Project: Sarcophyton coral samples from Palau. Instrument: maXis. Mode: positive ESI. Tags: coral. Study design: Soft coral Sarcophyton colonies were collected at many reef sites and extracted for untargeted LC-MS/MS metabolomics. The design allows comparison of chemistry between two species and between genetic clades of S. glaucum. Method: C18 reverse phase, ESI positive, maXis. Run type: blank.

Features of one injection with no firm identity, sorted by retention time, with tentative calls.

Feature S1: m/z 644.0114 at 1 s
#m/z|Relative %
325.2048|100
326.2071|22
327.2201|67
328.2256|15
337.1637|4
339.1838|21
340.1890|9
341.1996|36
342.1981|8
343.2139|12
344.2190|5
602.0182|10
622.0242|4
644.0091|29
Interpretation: Likely inorganic or metal-containing ion. A better scan would help confirm this.

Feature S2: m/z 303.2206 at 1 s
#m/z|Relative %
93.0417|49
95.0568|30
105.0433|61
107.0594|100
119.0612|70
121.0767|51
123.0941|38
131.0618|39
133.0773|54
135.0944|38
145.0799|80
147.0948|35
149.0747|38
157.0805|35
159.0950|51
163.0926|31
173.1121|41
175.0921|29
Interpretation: Unknown.

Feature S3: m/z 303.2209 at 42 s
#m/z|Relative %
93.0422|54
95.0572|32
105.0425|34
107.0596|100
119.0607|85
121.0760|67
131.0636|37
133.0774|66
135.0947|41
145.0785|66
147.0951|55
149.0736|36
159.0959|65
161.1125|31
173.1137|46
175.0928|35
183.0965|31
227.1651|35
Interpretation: No annotation.

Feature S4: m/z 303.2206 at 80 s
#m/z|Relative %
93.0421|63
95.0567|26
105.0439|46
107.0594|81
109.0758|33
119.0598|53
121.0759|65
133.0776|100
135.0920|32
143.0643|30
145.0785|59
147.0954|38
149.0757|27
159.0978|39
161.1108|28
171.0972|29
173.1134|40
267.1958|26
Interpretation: No annotation.

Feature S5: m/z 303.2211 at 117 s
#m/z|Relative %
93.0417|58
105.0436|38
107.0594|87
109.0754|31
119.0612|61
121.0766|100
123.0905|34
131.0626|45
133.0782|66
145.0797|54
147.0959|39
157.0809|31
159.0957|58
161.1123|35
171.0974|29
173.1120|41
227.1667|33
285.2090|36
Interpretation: Neutral losses: H2O to 285.2090.

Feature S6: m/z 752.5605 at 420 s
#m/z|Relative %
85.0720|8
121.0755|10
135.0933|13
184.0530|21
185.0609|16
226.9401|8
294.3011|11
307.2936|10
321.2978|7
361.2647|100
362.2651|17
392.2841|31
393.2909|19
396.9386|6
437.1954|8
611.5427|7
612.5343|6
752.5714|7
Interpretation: Likely the lipid PE O-38:5 (C43H78NO7P, [M+H]+).
Peak assignments: m/z 612.5343 C40H70NO3+ loss of C3H9O4P

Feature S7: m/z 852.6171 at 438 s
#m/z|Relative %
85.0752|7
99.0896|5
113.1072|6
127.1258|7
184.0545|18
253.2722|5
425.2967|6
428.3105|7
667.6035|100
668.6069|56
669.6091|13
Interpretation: Tentative composition C48H87NO9P+.
Peak assignments: m/z 667.6035 C45H79O3+ loss of C3H8NO6P

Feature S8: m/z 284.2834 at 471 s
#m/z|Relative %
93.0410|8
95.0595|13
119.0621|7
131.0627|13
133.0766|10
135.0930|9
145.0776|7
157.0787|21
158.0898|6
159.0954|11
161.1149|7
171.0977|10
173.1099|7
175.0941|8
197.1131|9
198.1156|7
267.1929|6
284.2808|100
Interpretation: Unassigned.

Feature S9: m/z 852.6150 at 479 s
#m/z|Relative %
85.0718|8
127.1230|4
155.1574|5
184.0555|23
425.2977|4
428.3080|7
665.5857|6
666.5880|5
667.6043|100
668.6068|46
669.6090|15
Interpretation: Tentative composition C48H87NO9P+.
Peak assignments: m/z 667.6043 C45H79O3+ loss of C3H8NO6P

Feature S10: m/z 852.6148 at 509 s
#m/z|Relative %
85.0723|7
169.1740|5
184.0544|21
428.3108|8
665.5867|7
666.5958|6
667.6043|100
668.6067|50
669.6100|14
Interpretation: Tentative composition C48H87NO9P+.
Peak assignments: m/z 667.6043 C45H79O3+ loss of C3H8NO6P; m/z 666.5958 C41H81NO3P+ loss of C7H6O6

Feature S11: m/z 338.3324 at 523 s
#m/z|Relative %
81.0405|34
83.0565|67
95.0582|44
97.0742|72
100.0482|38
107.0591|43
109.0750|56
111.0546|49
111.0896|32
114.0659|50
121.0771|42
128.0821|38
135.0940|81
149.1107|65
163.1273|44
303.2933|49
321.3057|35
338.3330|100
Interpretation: Neutral losses: NH3 to 321.3057. Fragments with one fitting formula: 128.0821 C5H10N3O+, 114.0659 C4H8N3O+.

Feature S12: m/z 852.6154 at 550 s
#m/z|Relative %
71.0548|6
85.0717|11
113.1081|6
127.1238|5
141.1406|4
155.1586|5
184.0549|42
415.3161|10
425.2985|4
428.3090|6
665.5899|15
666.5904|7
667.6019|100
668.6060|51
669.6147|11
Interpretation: Tentative composition C48H87NO9P+.

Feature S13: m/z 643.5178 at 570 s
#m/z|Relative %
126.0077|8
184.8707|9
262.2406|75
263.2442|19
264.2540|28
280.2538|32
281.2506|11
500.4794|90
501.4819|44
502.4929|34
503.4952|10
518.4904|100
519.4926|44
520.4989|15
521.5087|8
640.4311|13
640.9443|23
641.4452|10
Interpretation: Tentative composition C36H72N2O5P+. This ion alone may not settle the call.

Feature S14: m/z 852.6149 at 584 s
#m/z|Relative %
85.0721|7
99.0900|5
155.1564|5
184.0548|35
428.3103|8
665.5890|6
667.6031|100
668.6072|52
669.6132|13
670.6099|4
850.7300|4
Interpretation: Tentative composition C48H87NO9P+.
Peak assignments: m/z 667.6031 C45H79O3+ loss of C3H8NO6P; m/z 665.5890 C45H77O3+ loss of C3H10NO6P

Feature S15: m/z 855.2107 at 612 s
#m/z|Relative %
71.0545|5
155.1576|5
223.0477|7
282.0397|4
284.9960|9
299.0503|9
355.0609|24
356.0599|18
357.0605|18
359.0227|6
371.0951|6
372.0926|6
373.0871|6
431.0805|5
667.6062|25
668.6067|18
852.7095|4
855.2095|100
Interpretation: Tentative composition C42H40NaO18+. A better scan would help confirm this.
Peak assignments: m/z 855.2095 C42H40NaO18+ (precursor); m/z 371.0951 C14H20NaO10+; m/z 359.0227 C11H12NaO12+; m/z 357.0605 C18H13O8+
